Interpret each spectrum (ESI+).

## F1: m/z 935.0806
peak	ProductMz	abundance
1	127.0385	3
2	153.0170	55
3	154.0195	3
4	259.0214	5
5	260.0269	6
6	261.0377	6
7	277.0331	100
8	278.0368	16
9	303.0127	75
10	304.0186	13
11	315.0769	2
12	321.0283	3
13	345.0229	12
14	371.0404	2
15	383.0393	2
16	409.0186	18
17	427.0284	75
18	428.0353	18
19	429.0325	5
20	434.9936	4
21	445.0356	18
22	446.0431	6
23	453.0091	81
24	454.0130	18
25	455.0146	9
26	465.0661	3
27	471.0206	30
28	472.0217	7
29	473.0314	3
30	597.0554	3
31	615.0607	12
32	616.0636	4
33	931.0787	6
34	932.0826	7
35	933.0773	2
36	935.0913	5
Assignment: Tentatively O=C1Oc2cc3c(c(O)c2O)-c2c(cc(O)c(O)c2O)C(=O)OC2C(O)OC4COC(=O)c5cc(c(O)c(O)c5-c5c(cc(O)c(O)c5O)C(=O)OC4C2OC3=O)Oc2c1cc(O)c(O)c2O or a related isomer (C41H26O26, [M+H]+). Likely class: Tannins. Elutes at 115 s.

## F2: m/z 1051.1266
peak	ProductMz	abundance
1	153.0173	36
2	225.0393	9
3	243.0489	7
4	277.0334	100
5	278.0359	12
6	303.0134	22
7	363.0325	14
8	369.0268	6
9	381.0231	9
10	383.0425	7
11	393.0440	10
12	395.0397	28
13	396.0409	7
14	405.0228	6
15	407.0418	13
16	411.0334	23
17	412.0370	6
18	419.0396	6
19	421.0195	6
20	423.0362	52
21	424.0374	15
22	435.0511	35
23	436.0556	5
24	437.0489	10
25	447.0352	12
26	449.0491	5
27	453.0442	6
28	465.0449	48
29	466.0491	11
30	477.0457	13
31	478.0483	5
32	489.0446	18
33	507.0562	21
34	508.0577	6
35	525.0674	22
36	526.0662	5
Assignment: Ion formula probably C46H35O29+. Elutes at 134 s.

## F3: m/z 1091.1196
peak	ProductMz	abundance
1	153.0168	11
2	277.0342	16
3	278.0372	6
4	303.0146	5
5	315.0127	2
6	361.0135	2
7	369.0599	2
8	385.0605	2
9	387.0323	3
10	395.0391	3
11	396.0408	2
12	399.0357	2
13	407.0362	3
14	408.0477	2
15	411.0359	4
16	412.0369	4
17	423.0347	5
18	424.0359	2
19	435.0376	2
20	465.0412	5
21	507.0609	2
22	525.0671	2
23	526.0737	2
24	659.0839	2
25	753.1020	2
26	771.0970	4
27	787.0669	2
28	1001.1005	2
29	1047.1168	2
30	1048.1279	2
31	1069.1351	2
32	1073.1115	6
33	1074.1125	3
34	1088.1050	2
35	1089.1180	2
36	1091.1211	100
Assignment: Ion C46H36NaO30+, likely [M+Na]+ of C46H36O30; structure open. Elutes at 135 s.

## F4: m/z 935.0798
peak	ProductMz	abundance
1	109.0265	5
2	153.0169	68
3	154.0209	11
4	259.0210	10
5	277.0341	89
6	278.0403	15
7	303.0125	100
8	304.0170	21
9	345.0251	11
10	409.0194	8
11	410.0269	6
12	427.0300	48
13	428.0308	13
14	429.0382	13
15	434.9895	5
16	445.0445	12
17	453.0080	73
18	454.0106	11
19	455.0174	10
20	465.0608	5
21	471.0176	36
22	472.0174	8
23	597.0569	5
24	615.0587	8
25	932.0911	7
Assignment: Tentatively O=C1Oc2cc3c(c(O)c2O)-c2c(cc(O)c(O)c2O)C(=O)OC2C(O)OC4COC(=O)c5cc(c(O)c(O)c5-c5c(cc(O)c(O)c5O)C(=O)OC4C2OC3=O)Oc2c1cc(O)c(O)c2O or a related isomer (C41H26O26, [M+H]+). Likely class: Tannins. Elutes at 140 s.

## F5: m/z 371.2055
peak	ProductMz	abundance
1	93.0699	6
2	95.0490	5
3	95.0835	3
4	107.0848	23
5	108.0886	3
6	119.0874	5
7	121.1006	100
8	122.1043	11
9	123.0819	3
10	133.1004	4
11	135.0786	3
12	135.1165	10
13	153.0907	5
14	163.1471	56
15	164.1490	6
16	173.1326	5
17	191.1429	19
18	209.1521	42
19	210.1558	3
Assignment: Ion C19H31O7+, likely [M+H]+ of C19H30O7; structure open. Elutes at 151 s.

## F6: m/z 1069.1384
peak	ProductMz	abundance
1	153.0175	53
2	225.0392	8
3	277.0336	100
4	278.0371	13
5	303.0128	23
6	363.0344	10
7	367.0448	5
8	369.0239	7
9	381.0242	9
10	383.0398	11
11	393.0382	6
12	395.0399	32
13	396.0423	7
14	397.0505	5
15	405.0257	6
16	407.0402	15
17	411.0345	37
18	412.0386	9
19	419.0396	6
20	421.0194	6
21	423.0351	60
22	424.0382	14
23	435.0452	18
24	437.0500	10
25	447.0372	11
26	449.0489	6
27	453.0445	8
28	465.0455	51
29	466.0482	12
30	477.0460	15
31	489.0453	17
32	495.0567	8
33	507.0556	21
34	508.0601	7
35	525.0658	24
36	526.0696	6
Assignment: Ion formula probably C46H37O30+. Likely class: Tannins. Elutes at 134 s.

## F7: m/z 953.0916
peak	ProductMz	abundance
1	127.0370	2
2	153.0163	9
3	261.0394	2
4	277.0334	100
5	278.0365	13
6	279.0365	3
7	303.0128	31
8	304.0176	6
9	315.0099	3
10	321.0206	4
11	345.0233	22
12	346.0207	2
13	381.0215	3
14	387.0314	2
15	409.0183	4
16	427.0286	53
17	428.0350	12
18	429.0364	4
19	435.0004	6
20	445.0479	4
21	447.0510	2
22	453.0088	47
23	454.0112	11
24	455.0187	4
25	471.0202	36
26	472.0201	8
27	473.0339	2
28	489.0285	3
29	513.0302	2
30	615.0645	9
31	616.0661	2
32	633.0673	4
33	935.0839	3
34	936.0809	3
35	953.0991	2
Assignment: Tentatively O=C(O)c1cc(O)c(O)c(O)c1Oc1cc2c(c(O)c1O)-c1c(cc(O)c(O)c1O)C(=O)OCC1OC(O)C3OC(=O)c4cc(O)c(O)c(O)c4-c4c(cc(O)c(O)c4O)C(=O)OC3C1OC2=O or a related isomer (C41H28O27, [M+H]+). Likely class: Tannins. Elutes at 115 s.

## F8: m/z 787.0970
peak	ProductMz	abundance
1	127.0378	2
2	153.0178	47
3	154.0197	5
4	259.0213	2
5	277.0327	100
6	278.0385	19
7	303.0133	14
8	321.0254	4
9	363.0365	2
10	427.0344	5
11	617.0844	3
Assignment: Ion C34H27O22+, likely [M+H]+ of C34H26O22; structure open. Likely class: Tannins. Elutes at 146 s.
Ranked candidates for C34H26O22 [M+H]+: 0.11 Tellimagrandin I, O=C(OC1C(O)OC2COC(=O)c3cc(O)c(O)c(O)c3-c3c(cc(O)c(O)c3O)C(=O)OC2C1OC(=O)c1cc(O)c(O)c(O)c1)c1cc(O)c(O)c(O)c1; 0.04 O=C(OCC1OC(OC(=O)c2cc(O)c(O)c(O)c2)C(O)C2OC(=O)c3cc(O)c(O)c(O)c3-c3c(cc(O)c(O)c3O)C(=O)OC12)c1cc(O)c(O)c(O)c1; 0.85 none of these

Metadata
Source given for the study: food metagenome
Acquired on: maXis
Preparation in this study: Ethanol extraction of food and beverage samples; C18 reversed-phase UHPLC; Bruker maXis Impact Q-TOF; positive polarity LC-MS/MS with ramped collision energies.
Run details: method: C18 RP-UHPLC, Bruker maXis Impact Q-TOF, positive mode LC-MS/MS; material: food and beverage; extract: ethanol
Study: Global Foodomics dataset 3500
